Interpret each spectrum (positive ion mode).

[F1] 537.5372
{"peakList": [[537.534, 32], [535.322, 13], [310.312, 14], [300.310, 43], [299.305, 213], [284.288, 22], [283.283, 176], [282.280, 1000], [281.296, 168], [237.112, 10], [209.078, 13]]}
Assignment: Candidate ion formulas, none certain: C34H69N2O2+ (47% of fragment height). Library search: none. Eluted at 12.0 min.

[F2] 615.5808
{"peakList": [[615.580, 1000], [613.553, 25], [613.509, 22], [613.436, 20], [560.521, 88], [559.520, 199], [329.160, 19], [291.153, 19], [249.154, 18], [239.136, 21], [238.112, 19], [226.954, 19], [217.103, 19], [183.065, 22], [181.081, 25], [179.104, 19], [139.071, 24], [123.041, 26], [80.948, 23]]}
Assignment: Likely inorganic or metal-containing ion. Confidence 0.80. Eluted at 12.0 min.

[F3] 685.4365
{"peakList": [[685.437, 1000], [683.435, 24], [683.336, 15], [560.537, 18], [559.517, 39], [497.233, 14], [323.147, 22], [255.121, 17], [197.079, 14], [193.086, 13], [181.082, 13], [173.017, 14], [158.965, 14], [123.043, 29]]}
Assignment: Best ion formula, uncertain: C42H63NaO4P+. Another ion of the same compound would help confirm this. Eluted at 12.1 min.

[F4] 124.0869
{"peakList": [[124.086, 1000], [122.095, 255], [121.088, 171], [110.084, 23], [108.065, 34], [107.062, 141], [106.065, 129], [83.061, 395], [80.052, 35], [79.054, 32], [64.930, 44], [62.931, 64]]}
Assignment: Composition C6H10N3+; not identified further. Eluted at 13.2 min.

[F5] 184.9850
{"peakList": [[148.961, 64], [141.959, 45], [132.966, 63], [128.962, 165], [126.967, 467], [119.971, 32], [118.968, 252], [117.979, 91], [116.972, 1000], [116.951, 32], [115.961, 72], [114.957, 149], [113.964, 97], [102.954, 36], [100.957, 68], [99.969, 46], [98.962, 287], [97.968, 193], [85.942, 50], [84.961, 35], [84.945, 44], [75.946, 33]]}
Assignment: Likely inorganic or metal-containing ion. Confidence 0.80. Eluted at 13.2 min.

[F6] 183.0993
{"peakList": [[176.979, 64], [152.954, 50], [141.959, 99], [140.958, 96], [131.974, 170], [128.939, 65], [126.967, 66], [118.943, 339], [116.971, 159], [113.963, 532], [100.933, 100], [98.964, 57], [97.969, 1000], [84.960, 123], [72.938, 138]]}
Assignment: Likely inorganic or metal-containing ion. Confidence 0.80. Eluted at 13.6 min.

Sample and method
Organism: Homo sapiens
Instrument: maXis
Study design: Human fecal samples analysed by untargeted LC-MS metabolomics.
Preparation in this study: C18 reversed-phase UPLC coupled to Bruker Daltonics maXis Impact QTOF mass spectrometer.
Method: C18 reversed-phase UPLC, Bruker maXis Impact QTOF
Material: feces
Study: ONR - Human- QTOF
